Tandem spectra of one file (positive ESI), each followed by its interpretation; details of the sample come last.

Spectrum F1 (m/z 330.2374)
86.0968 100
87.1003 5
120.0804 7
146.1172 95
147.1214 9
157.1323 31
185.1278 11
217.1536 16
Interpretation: C16H32N3O4+; most likely C16H31N3O4 as [M+H]+. No structure assigned. This scan alone may not settle the call. Confidence 0.82. Elutes at 215 s.
Assigned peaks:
- m/z 217.1536 C10H21N2O3+
- m/z 185.1278 C9H17N2O2+
- m/z 157.1323 C8H17N2O+
- m/z 146.1172 C7H16NO2+
- m/z 86.0968 C5H12N+

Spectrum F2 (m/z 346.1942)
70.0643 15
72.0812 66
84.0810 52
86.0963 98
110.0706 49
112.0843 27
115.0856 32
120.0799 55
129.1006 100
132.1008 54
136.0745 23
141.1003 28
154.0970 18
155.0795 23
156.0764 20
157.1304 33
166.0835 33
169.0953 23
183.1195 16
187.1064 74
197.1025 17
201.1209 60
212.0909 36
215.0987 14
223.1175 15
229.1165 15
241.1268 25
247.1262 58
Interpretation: Ion formula probably C15H28N3O6+. Confidence 0.52. Elutes at 159 s.
Structure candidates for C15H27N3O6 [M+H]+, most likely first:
- Val-Asp-Ile, CCC(C)C(NC(=O)C(CC(=O)O)NC(=O)C(N)C(C)C)C(=O)O 6%
- Asp-Val-Leu, CC(C)CC(NC(=O)C(NC(=O)C(N)CC(=O)O)C(C)C)C(=O)O 5%
- Val-Asp-Leu, CC(C)CC(NC(=O)C(CC(=O)O)NC(=O)C(N)C(C)C)C(=O)O 5%
- CCCC(N)C(=O)NC(CC(=O)O)C(=O)NC(CC(C)C)C(=O)O (in silico) 4%
- other 80%
Assigned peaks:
- m/z 229.1165 C10H17N2O4+
- m/z 223.1175 C9H19O6+
- m/z 212.0909 C10H14NO4+
- m/z 197.1025 C7H17O6+
- m/z 187.1064 C8H15N2O3+
- m/z 166.0835 C4H12N3O4+
- m/z 156.0764 C6H10N3O2+
- m/z 154.0970 C7H12N3O+
- m/z 136.0745 C8H10NO+
- m/z 132.1008 C6H14NO2+
- m/z 115.0856 C5H11N2O+
- m/z 110.0706 C5H8N3+
- m/z 86.0963 C5H12N+
- m/z 84.0810 C5H10N+
- m/z 72.0812 C4H10N+
- m/z 70.0643 C4H8N+

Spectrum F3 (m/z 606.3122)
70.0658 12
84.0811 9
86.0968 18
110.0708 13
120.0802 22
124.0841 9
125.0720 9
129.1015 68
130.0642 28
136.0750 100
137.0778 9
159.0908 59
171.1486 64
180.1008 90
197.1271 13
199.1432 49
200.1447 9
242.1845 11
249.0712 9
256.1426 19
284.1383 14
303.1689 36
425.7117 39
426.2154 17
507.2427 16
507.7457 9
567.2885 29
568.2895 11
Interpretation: Ion formula probably C27H45N5NaO9+. This ion alone may not settle the call. Confidence 0.64. Elutes at 216 s.
Assigned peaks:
- m/z 171.1486 C9H19N2O+
- m/z 125.0720 C6H9N2O+
- m/z 86.0968 C5H12N+
- m/z 84.0811 C5H10N+
- m/z 70.0658 C4H8N+

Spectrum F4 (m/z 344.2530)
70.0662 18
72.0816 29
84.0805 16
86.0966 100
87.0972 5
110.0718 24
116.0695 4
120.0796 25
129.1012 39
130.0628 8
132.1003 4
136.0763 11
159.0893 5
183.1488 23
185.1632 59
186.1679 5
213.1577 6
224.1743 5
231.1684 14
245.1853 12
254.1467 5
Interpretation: Ion formula probably C17H34N3O4+. This scan alone may not settle the call. Confidence 0.87. Elutes at 194 s.
Structure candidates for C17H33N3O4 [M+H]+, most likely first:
- Leu-Val-Ile, CCC(C)C(NC(=O)C(NC(=O)C(N)CC(C)C)C(C)C)C(=O)O 10%
- Ile-Val-Leu, CCC(C)C(N)C(=O)NC(C(=O)NC(CC(C)C)C(=O)O)C(C)C 5%
- Ile-Ile-Val, CCC(C)C(N)C(=O)NC(C(=O)NC(C(=O)O)C(C)C)C(C)CC 4%
- CCCC(N)C(=O)NC(C(=O)NC(C(=O)O)C(C)CC)C(C)CC (in silico) 3%
- other 78%
Assigned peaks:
- m/z 245.1853 C12H25N2O3+
- m/z 231.1684 C11H23N2O3+
- m/z 224.1743 C12H22N3O+
- m/z 213.1577 C11H21N2O2+
- m/z 185.1632 C10H21N2O+
- m/z 183.1488 C10H19N2O+
- m/z 136.0763 C8H10NO+
- m/z 132.1003 C6H14NO2+
- m/z 116.0695 C5H10NO2+
- m/z 110.0718 C5H8N3+
- m/z 86.0966 C5H12N+
- m/z 84.0805 C5H10N+
- m/z 72.0816 C4H10N+
- m/z 70.0662 C4H8N+

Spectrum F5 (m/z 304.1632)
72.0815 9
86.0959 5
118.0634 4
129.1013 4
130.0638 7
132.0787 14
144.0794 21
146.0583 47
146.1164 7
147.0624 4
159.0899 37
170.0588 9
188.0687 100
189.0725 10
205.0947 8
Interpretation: [M+H]+ of C16H21N3O3; a weak lead is Val-trp, CC(C)C(N)C(=O)NC(Cc1c[nH]c2ccccc12)C(=O)O or something close to it. Class: Carboxylic acids and derivatives. Confidence 0.62. Elutes at 156 s.
Structure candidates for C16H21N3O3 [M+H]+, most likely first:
- Val-trp, CC(C)C(N)C(=O)NC(Cc1c[nH]c2ccccc12)C(=O)O 62%
- 2-(2-aminopentanoylamino)-3-(1H-indol-3-yl)propanoic acid, CCCC(N)C(=O)NC(Cc1c[nH]c2ccccc12)C(=O)O 7%
- tryptophylvaline, CC(C)C(NC(=O)C(N)Cc1c[nH]c2ccccc12)C(=O)O 4%
- other 27%
Assigned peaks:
- m/z 188.0687 C11H10NO2+
- m/z 170.0588 C11H8NO+
- m/z 146.1164 C7H16NO2+
- m/z 144.0794 C10H10N+
- m/z 130.0638 C9H8N+
- m/z 86.0959 C5H12N+
- m/z 72.0815 C4H10N+

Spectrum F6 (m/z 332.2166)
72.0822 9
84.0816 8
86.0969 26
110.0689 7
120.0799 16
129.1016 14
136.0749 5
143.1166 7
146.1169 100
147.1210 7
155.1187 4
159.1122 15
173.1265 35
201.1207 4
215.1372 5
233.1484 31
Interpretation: C15H30N3O5+; most likely C15H29N3O5 as [M+H]+. No structure assigned. This scan alone may not settle the call. Confidence 0.85. Elutes at 195 s.
Structure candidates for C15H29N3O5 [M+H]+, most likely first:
- Ser-Leu-Leu, CC(C)CC(NC(=O)C(CC(C)C)NC(=O)C(N)CO)C(=O)O 6%
- Ser-Leu-Ile, CCC(C)C(NC(=O)C(CC(C)C)NC(=O)C(N)CO)C(=O)O 4%
- Ser-Ile-Ile, CCC(C)C(NC(=O)C(NC(=O)C(N)CO)C(C)CC)C(=O)O 4%
- Ser-Ile-Leu, CCC(C)C(NC(=O)C(N)CO)C(=O)NC(CC(C)C)C(=O)O 3%
- other 83%
Assigned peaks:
- m/z 233.1484 C10H21N2O4+
- m/z 215.1372 C10H19N2O3+
- m/z 159.1122 C7H15N2O2+
- m/z 155.1187 C8H15N2O+
- m/z 146.1169 C7H16NO2+
- m/z 143.1166 C7H15N2O+
- m/z 136.0749 C8H10NO+
- m/z 86.0969 C5H12N+
- m/z 84.0816 C5H10N+
- m/z 72.0822 C4H10N+

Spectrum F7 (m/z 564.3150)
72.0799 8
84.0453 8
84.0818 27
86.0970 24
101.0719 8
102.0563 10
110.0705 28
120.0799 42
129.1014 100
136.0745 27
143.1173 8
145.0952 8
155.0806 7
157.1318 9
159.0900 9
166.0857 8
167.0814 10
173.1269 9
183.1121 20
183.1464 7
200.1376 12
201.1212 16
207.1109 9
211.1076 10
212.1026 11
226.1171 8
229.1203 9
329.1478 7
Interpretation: Ion formula probably C26H42N7O7+. This ion alone may not settle the call. Confidence 0.70. Elutes at 200 s.
Assigned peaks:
- m/z 212.1026 C9H14N3O3+
- m/z 211.1076 C10H15N2O3+
- m/z 183.1121 C9H15N2O2+
- m/z 167.0814 C8H11N2O2+
- m/z 143.1173 C7H15N2O+
- m/z 110.0705 C5H8N3+
- m/z 102.0563 C4H8NO2+
- m/z 101.0719 C4H9N2O+
- m/z 86.0970 C5H12N+
- m/z 84.0818 C5H10N+
- m/z 84.0453 C4H6NO+
- m/z 72.0799 C4H10N+

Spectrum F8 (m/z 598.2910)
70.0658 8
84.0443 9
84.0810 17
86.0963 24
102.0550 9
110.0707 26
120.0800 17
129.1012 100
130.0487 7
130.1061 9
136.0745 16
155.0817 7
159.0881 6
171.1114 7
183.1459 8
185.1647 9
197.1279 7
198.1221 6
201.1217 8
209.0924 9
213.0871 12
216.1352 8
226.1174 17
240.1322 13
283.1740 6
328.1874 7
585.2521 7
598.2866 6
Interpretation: Ion formula probably C25H45N5NaO8S+. This ion alone may not settle the call. Confidence 0.57. Elutes at 203 s.
Assigned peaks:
- m/z 598.2866 precursor
- m/z 185.1647 C10H21N2O+
- m/z 102.0550 C4H8NO2+
- m/z 86.0963 C5H12N+
- m/z 84.0810 C5H10N+
- m/z 84.0443 C4H6NO+
- m/z 70.0658 C4H8N+

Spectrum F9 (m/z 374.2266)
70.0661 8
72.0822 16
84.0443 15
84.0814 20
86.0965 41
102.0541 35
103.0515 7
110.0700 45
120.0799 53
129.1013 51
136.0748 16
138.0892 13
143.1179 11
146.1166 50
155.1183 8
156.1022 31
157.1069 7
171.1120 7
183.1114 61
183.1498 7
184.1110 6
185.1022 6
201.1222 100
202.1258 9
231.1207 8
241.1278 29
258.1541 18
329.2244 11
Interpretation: Ion formula probably C17H32N3O6+. This scan alone may not settle the call. Confidence 0.59. Elutes at 196 s.
Structure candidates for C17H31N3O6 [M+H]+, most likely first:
- Ile-Glu-Ile, CCC(C)C(N)C(=O)NC(CCC(=O)O)C(=O)NC(C(=O)O)C(C)CC 8%
- Ile-Glu-Leu, CCC(C)C(N)C(=O)NC(CCC(=O)O)C(=O)NC(CC(C)C)C(=O)O 7%
- Leu-Glu-Ile, CCC(C)C(NC(=O)C(CCC(=O)O)NC(=O)C(N)CC(C)C)C(=O)O 5%
- Leu-Glu-Leu, CC(C)CC(N)C(=O)NC(CCC(=O)O)C(=O)NC(CC(C)C)C(=O)O 4%
- other 76%
Assigned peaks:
- m/z 231.1207 C11H19O5+
- m/z 201.1222 C9H17N2O3+
- m/z 184.1110 C13H14N+
- m/z 183.1498 C10H19N2O+
- m/z 183.1114 C9H15N2O2+
- m/z 171.1120 C8H15N2O2+
- m/z 156.1022 C8H14NO2+
- m/z 155.1183 C8H15N2O+
- m/z 146.1166 C7H16NO2+
- m/z 143.1179 C7H15N2O+
- m/z 138.0892 C3H12N3O3+
- m/z 136.0748 C8H10NO+
- m/z 110.0700 C5H8N3+
- m/z 103.0515 C3H7N2O2+
- m/z 102.0541 C4H8NO2+
- m/z 86.0965 C5H12N+
- m/z 84.0814 C5H10N+
- m/z 84.0443 C4H6NO+
- m/z 72.0822 C4H10N+
- m/z 70.0661 C4H8N+

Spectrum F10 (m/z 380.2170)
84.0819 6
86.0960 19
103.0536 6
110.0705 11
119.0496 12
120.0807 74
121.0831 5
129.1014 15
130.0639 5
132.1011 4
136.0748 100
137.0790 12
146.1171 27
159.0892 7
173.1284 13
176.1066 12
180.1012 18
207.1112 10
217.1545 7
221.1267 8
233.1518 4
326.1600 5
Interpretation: [M+H]+ of C19H29N3O5; a weak lead is Thr-Leu-Phe, CC(C)CC(NC(=O)C(N)C(C)O)C(=O)NC(Cc1ccccc1)C(=O)O or something close to it. This scan alone may not settle the call. Confidence 0.51. Elutes at 205 s.
Structure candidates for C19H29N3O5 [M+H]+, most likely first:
- Thr-Leu-Phe, CC(C)CC(NC(=O)C(N)C(C)O)C(=O)NC(Cc1ccccc1)C(=O)O 8%
- Thr-Phe-Leu, CC(C)CC(NC(=O)C(Cc1ccccc1)NC(=O)C(N)C(C)O)C(=O)O 5%
- Thr-Phe-Ile, CCC(C)C(NC(=O)C(Cc1ccccc1)NC(=O)C(N)C(C)O)C(=O)O 4%
- Thr-Ile-Phe, CCC(C)C(NC(=O)C(N)C(C)O)C(=O)NC(Cc1ccccc1)C(=O)O 3%
- other 80%
Assigned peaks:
- m/z 217.1545 C10H21N2O3+
- m/z 180.1012 C10H14NO2+
- m/z 176.1066 C11H14NO+
- m/z 173.1284 C8H17N2O2+
- m/z 146.1171 C7H16NO2+
- m/z 136.0748 C8H10NO+
- m/z 132.1011 C6H14NO2+
- m/z 130.0639 C9H8N+
- m/z 119.0496 C8H7O+
- m/z 110.0705 C5H8N3+
- m/z 103.0536 C8H7+
- m/z 86.0960 C5H12N+
- m/z 84.0819 C5H10N+

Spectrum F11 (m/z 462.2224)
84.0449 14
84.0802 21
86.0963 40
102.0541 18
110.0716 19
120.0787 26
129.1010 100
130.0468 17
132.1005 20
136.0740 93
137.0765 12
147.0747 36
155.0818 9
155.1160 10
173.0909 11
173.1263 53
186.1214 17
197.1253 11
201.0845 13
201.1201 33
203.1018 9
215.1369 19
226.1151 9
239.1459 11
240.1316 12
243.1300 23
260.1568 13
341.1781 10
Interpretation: Ion formula probably C21H33N3NaO7+. This ion alone may not settle the call. Confidence 0.56. Elutes at 167 s.
Assigned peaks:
- m/z 260.1568 C9H23N3NaO4+
- m/z 243.1300 C9H20N2NaO4+
- m/z 240.1316 C9H19N3NaO3+
- m/z 239.1459 C17H19O+
- m/z 226.1151 C8H17N3NaO3+
- m/z 215.1369 C8H20N2NaO3+
- m/z 201.1201 C7H18N2NaO3+
- m/z 201.0845 C6H14N2NaO4+
- m/z 197.1253 C8H18N2NaO2+
- m/z 186.1214 C6H17N3NaO2+
- m/z 155.1160 C6H16N2NaO+
- m/z 136.0740 C6H11NNaO+
- m/z 132.1005 C6H14NO2+
- m/z 130.0468 C3H9NNaO3+
- m/z 110.0716 C5H8N3+
- m/z 102.0541 C4H8NO2+
- m/z 86.0963 C5H12N+
- m/z 84.0802 C5H10N+
- m/z 84.0449 C4H6NO+

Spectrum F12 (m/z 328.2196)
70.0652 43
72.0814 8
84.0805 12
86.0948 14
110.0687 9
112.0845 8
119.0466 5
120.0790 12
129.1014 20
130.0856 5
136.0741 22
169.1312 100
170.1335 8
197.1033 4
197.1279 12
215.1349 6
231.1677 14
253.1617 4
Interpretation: C16H30N3O4+; most likely C16H29N3O4 as [M+H]+. No structure assigned. Confidence 0.93. Elutes at 165 s.
Assigned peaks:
- m/z 197.1279 C10H17N2O2+
- m/z 130.0856 C6H12NO2+
- m/z 119.0466 C3H7N2O3+
- m/z 86.0948 C5H12N+
- m/z 84.0805 C5H10N+
- m/z 72.0814 C4H10N+
- m/z 70.0652 C4H8N+

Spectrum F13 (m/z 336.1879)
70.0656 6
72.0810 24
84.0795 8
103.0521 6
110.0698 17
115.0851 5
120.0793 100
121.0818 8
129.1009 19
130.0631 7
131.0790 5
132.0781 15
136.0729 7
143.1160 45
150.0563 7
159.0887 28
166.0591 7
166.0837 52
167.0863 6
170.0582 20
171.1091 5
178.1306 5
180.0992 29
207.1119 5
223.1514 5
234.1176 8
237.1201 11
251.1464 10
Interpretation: [M+H]+ of C17H25N3O4; a weak lead is Val-Ala-Phe, CC(NC(=O)C(N)C(C)C)C(=O)NC(Cc1ccccc1)C(=O)O or something close to it. Confidence 0.54. Elutes at 172 s.
Structure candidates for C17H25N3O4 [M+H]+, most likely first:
- Val-Ala-Phe, CC(NC(=O)C(N)C(C)C)C(=O)NC(Cc1ccccc1)C(=O)O 54%
- Ala-Val-Phe, CC(N)C(=O)NC(C(=O)NC(Cc1ccccc1)C(=O)O)C(C)C 4%
- other 42%
Assigned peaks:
- m/z 207.1119 C11H15N2O2+
- m/z 180.0992 C5H14N3O4+
- m/z 166.0837 C4H12N3O4+
- m/z 150.0563 C8H8NO2+
- m/z 136.0729 C3H10N3O3+
- m/z 132.0781 C4H10N3O2+
- m/z 115.0851 C5H11N2O+
- m/z 110.0698 C5H8N3+
- m/z 103.0521 C3H7N2O2+
- m/z 84.0795 C5H10N+
- m/z 72.0810 C4H10N+
- m/z 70.0656 C4H8N+

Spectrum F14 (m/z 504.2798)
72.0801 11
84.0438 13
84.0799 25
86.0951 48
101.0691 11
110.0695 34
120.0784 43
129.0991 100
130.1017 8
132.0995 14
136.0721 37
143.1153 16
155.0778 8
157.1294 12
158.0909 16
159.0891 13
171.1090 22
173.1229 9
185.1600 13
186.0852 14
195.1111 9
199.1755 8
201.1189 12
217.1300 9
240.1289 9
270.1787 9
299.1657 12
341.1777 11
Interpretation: C25H38N5O6+; most likely C25H37N5O6 as [M+H]+. No structure assigned. This scan alone may not settle the call. Confidence 0.80. Elutes at 187 s.
Assigned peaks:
- m/z 299.1657 C19H23O3+
- m/z 240.1289 C6H18N5O5+
- m/z 217.1300 C8H17N4O3+
- m/z 159.0891 C5H11N4O2+
- m/z 158.0909 C6H12N3O2+
- m/z 136.0721 C3H10N3O3+
- m/z 86.0951 C5H12N+
- m/z 84.0799 C5H10N+
- m/z 84.0438 C4H6NO+
- m/z 72.0801 C4H10N+

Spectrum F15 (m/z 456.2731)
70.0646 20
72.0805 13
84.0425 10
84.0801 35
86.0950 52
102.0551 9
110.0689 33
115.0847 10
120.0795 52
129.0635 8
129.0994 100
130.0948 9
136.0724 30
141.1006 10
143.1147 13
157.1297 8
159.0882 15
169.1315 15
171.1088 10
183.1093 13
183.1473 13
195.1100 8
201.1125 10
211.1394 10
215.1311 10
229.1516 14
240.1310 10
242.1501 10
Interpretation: Ion formula probably C22H38N3O7+. This ion alone may not settle the call. Confidence 0.61. Elutes at 190 s.
Assigned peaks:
- m/z 242.1501 C11H20N3O3+
- m/z 201.1125 C10H17O4+
- m/z 141.1006 C7H13N2O+
- m/z 136.0724 C3H10N3O3+
- m/z 102.0551 C4H8NO2+
- m/z 86.0950 C5H12N+
- m/z 84.0801 C5H10N+
- m/z 72.0805 C4H10N+
- m/z 70.0646 C4H8N+

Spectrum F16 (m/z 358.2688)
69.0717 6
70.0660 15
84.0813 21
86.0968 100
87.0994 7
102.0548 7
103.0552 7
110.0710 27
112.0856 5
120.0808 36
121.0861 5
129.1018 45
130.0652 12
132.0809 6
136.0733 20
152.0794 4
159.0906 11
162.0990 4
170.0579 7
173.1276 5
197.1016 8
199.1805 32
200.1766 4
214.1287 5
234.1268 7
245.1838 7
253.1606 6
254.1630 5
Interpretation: C18H36N3O4+; most likely C18H35N3O4 as [M+H]+. No structure assigned. This scan alone may not settle the call. Confidence 0.81. Elutes at 204 s.
Structure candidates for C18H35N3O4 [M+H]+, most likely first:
- Leu-leu-leu, CC(C)CC(N)C(=O)NC(CC(C)C)C(=O)NC(CC(C)C)C(=O)O 10%
- Leu-Leu-Ile, CCC(C)C(NC(=O)C(CC(C)C)NC(=O)C(N)CC(C)C)C(=O)O 3%
- Ile-Ile-Ile, CCC(C)C(N)C(=O)NC(C(=O)NC(C(=O)O)C(C)CC)C(C)CC 3%
- other 84%
Assigned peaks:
- m/z 245.1838 C12H25N2O3+
- m/z 200.1766 C10H22N3O+
- m/z 199.1805 C11H23N2O+
- m/z 173.1276 C8H17N2O2+
- m/z 159.0906 C10H11N2+
- m/z 132.0809 C9H10N+
- m/z 130.0652 C9H8N+
- m/z 112.0856 C5H10N3+
- m/z 110.0710 C5H8N3+
- m/z 103.0552 C8H7+
- m/z 102.0548 C4H8NO2+
- m/z 86.0968 C5H12N+
- m/z 84.0813 C5H10N+
- m/z 70.0660 C4H8N+
- m/z 69.0717 C5H9+

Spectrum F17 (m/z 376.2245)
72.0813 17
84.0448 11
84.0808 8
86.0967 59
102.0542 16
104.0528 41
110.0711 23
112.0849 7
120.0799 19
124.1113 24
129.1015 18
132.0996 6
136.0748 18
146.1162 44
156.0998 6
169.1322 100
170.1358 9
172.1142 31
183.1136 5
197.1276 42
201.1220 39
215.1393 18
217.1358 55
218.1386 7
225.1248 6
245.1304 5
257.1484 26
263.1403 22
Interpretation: [M+H]+ of C17H33N3O4S; a weak lead is Met-Leu-Leu, CSCCC(N)C(=O)NC(CC(C)C)C(=O)NC(CC(C)C)C(=O)O or something close to it. Confidence 0.52. Elutes at 201 s.
Assigned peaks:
- m/z 263.1403 C11H23N2O3S+
- m/z 257.1484 C12H21N2O4+
- m/z 245.1304 C11H21N2O2S+
- m/z 217.1358 C10H21N2OS+
- m/z 215.1393 C10H19N2O3+
- m/z 201.1220 C9H17N2O3+
- m/z 197.1276 C10H17N2O2+
- m/z 183.1136 C9H15N2O2+
- m/z 169.1322 C9H17N2O+
- m/z 146.1162 C7H16NO2+
- m/z 136.0748 C8H10NO+
- m/z 124.1113 C8H14N+
- m/z 110.0711 C5H8N3+
- m/z 104.0528 C4H10NS+
- m/z 102.0542 C4H8NO2+
- m/z 86.0967 C5H12N+
- m/z 84.0808 C5H10N+
- m/z 84.0448 C4H6NO+
- m/z 72.0813 C4H10N+

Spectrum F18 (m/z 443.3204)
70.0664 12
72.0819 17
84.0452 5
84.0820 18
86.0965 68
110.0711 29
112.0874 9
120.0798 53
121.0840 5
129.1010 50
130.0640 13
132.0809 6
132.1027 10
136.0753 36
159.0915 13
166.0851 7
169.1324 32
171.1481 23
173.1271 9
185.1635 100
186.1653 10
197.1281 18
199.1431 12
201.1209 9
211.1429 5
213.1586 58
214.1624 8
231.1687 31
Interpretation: Ion formula probably C22H43N4O5+. Confidence 0.69. Elutes at 212 s.
Assigned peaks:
- m/z 231.1687 C11H23N2O3+
- m/z 213.1586 C11H21N2O2+
- m/z 199.1431 C10H19N2O2+
- m/z 197.1281 C10H17N2O2+
- m/z 185.1635 C10H21N2O+
- m/z 173.1271 C8H17N2O2+
- m/z 171.1481 C9H19N2O+
- m/z 169.1324 C9H17N2O+
- m/z 159.0915 C10H11N2+
- m/z 136.0753 C8H10NO+
- m/z 132.1027 C6H14NO2+
- m/z 132.0809 C9H10N+
- m/z 130.0640 C9H8N+
- m/z 112.0874 C5H10N3+
- m/z 110.0711 C5H8N3+
- m/z 86.0965 C5H12N+
- m/z 84.0820 C5H10N+
- m/z 84.0452 C4H6NO+
- m/z 72.0819 C4H10N+
- m/z 70.0664 C4H8N+

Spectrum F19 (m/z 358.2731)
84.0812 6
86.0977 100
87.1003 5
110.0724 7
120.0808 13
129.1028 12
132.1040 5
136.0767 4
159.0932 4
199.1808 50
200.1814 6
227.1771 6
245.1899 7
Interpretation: C18H36N3O4+; most likely C18H35N3O4 as [M+H]+. No structure assigned. Confidence 0.95. Elutes at 211 s.
Structure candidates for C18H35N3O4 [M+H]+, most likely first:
- Leu-leu-leu, CC(C)CC(N)C(=O)NC(CC(C)C)C(=O)NC(CC(C)C)C(=O)O 15%
- Ile-Ile-Ile, CCC(C)C(N)C(=O)NC(C(=O)NC(C(=O)O)C(C)CC)C(C)CC 4%
- other 81%
Assigned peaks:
- m/z 245.1899 C17H25O+
- m/z 227.1771 C12H23N2O2+
- m/z 199.1808 C11H23N2O+
- m/z 159.0932 C10H11N2+
- m/z 136.0767 C8H10NO+
- m/z 132.1040 C6H14NO2+
- m/z 110.0724 C5H8N3+
- m/z 86.0977 C5H12N+
- m/z 84.0812 C5H10N+

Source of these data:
Organism: Mus musculus
Instrument: impact
Sample: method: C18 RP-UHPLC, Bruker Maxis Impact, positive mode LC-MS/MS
Keywords: GNPS, Metabolomics, mus musculus
